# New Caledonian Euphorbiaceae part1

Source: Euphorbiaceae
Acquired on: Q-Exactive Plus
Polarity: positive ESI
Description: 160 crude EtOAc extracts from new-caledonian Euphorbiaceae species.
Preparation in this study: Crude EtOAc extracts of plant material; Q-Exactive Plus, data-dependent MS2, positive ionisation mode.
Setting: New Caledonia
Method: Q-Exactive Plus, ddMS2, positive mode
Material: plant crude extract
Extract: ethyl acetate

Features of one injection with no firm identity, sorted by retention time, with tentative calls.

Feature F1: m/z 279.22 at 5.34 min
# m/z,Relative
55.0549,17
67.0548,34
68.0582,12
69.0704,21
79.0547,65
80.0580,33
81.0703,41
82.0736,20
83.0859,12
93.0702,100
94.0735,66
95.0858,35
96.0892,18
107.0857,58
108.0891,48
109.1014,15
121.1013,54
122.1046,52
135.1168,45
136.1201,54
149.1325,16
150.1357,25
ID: Small ions: 79.0547 C6H7+, 69.0704 C5H9+, 67.0548 C5H7+, 55.0549 C4H7+.

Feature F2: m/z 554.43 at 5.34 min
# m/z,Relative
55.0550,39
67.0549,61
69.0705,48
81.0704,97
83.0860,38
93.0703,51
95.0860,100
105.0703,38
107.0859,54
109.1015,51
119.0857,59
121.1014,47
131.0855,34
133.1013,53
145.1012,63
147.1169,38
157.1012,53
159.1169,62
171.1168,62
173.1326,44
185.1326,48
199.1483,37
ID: Small ions: 171.1168 C13H15+, 159.1169 C12H15+, 145.1012 C11H13+, 119.0857 C9H11+, 107.0859 C8H11+, 95.0860 C7H11+, 81.0704 C6H9+, 67.0549 C5H7+.

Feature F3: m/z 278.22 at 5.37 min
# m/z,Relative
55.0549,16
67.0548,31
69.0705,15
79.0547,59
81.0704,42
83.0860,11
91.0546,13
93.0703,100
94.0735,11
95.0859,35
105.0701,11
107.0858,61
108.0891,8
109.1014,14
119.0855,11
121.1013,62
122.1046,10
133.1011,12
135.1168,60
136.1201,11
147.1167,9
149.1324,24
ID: Composition C18H29O2+; not identified further. The selected precursor is its M+1 isotope peak.

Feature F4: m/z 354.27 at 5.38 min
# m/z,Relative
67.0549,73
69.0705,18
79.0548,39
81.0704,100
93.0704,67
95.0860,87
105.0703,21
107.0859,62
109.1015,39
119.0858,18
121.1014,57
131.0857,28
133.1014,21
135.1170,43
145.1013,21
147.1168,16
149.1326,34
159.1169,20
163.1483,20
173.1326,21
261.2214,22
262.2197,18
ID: Small ions: 149.1326 C11H17+, 109.1015 C8H13+, 107.0859 C8H11+, 95.0860 C7H11+, 93.0704 C7H9+, 81.0704 C6H9+, 79.0548 C6H7+, 67.0549 C5H7+.

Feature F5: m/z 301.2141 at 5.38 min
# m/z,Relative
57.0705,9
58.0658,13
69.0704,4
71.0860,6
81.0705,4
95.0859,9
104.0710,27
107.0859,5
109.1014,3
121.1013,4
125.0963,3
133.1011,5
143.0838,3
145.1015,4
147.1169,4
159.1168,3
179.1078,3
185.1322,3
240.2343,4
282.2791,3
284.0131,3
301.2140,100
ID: Small ions: 147.1169 C11H15+, 107.0859 C8H11+, 104.0710 C4H10NO2+, 95.0859 C7H11+, 81.0705 C6H9+, 71.0860 C5H11+, 58.0658 C3H8N+, 57.0705 C4H9+.

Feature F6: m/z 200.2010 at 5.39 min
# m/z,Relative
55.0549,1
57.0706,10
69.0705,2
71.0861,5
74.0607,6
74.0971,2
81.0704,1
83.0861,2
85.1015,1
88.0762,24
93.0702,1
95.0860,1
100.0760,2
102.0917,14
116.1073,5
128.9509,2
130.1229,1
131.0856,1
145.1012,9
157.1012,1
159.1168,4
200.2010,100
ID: Small ions: 116.1073 C6H14NO+, 102.0917 C5H12NO+, 88.0762 C4H10NO+, 74.0971 C4H12N+, 74.0607 C3H8NO+, 71.0861 C5H11+, 69.0705 C5H9+, 57.0706 C4H9+.

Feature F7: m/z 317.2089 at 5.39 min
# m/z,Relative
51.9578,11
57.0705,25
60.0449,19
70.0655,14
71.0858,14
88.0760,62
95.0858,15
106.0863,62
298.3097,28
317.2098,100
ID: Small ions: 106.0863 C4H12NO2+, 95.0858 C7H11+, 88.0760 C4H10NO+, 71.0858 C5H11+, 70.0655 C4H8N+, 60.0449 C2H6NO+, 57.0705 C4H9+. Possible markers: 70.0655 (proline immonium).

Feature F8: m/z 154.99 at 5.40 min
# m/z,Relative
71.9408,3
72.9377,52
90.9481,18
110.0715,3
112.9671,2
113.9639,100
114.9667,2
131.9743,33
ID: Likely inorganic or metal-containing ion.

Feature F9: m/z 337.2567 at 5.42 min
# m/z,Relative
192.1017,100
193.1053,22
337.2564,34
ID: Composition C20H34NO3+; not identified further. The selected precursor is its M+1 isotope peak.

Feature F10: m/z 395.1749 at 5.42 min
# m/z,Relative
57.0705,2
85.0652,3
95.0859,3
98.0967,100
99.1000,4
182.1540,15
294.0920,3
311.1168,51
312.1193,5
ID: Small ions: 98.0967 C6H12N+.

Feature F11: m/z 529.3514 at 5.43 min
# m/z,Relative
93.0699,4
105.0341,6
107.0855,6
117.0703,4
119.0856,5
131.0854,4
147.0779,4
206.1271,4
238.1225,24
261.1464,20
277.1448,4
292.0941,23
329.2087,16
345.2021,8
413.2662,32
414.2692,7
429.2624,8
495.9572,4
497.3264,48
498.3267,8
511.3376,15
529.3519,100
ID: Small ions: 131.0854 C10H11+, 119.0856 C9H11+, 117.0703 C9H9+, 107.0855 C8H11+, 93.0699 C7H9+.

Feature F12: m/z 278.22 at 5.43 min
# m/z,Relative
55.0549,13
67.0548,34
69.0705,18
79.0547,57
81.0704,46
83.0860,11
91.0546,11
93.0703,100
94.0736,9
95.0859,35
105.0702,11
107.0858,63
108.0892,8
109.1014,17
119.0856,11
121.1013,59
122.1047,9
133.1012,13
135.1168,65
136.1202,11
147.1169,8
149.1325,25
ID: Ion formula probably C18H29O2+. The selected precursor is its M+1 isotope peak.

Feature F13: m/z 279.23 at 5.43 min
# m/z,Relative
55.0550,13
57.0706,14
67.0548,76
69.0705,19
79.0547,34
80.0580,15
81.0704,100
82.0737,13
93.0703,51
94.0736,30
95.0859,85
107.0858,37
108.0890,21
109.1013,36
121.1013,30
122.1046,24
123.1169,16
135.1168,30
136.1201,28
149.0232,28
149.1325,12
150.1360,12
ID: Small ions: 149.1325 C11H17+, 123.1169 C9H15+, 79.0547 C6H7+, 69.0705 C5H9+, 67.0548 C5H7+, 57.0706 C4H9+, 55.0550 C4H7+.

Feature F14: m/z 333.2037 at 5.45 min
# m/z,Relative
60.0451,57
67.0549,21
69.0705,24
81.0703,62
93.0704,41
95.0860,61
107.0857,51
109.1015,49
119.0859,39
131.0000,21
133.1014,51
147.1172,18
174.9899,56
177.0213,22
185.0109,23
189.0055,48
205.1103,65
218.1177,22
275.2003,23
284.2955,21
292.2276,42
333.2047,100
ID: Small ions: 119.0859 C9H11+, 109.1015 C8H13+, 107.0857 C8H11+, 95.0860 C7H11+, 93.0704 C7H9+, 81.0703 C6H9+, 69.0705 C5H9+, 60.0451 C2H6NO+.

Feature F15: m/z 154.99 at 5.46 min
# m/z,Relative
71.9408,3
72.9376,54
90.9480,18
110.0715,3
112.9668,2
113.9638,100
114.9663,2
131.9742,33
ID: Likely inorganic or metal-containing ion.

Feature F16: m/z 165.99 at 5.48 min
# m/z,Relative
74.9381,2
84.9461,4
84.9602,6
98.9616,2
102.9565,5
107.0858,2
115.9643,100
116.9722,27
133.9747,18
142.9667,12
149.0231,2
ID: Likely inorganic or metal-containing ion.

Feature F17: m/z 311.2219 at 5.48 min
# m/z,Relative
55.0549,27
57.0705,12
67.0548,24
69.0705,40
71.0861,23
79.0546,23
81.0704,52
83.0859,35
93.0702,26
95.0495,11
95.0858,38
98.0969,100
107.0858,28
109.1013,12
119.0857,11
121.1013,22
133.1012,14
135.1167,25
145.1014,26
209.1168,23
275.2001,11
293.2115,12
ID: Small ions: 107.0858 C8H11+, 98.0969 C6H12N+, 95.0858 C7H11+, 93.0702 C7H9+, 83.0859 C6H11+, 81.0704 C6H9+, 69.0705 C5H9+, 55.0549 C4H7+.

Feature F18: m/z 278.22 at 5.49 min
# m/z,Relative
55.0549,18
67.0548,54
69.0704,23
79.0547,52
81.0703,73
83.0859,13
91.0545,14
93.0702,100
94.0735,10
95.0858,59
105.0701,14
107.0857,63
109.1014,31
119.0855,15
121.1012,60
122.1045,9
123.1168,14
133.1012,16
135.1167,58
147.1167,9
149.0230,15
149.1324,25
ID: Ion formula probably C18H29O2+. The selected precursor is its M+1 isotope peak.

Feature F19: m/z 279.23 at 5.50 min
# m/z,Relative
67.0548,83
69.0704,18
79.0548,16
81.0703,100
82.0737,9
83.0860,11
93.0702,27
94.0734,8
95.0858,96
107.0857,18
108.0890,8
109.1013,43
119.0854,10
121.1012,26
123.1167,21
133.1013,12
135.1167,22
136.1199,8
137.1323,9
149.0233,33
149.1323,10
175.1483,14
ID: Small ions: 149.1323 C11H17+, 137.1323 C10H17+, 123.1167 C9H15+, 119.0854 C9H11+, 83.0860 C6H11+, 79.0548 C6H7+, 69.0704 C5H9+, 67.0548 C5H7+.

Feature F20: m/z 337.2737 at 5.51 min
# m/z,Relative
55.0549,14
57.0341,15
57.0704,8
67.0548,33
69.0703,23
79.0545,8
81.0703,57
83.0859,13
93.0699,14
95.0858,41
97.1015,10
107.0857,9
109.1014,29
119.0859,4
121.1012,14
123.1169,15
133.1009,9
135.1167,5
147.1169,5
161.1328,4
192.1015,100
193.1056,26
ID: Small ions: 123.1169 C9H15+, 109.1014 C8H13+, 95.0858 C7H11+, 81.0703 C6H9+, 69.0703 C5H9+, 67.0548 C5H7+, 57.0341 C3H5O+, 55.0549 C4H7+.

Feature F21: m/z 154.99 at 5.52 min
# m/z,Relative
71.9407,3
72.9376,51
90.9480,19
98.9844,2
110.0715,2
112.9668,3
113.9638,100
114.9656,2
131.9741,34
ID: Likely inorganic or metal-containing ion.

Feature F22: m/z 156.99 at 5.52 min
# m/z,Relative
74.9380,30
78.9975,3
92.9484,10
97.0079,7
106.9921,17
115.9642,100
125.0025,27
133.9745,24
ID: Likely inorganic or metal-containing ion. A better scan would help confirm this.
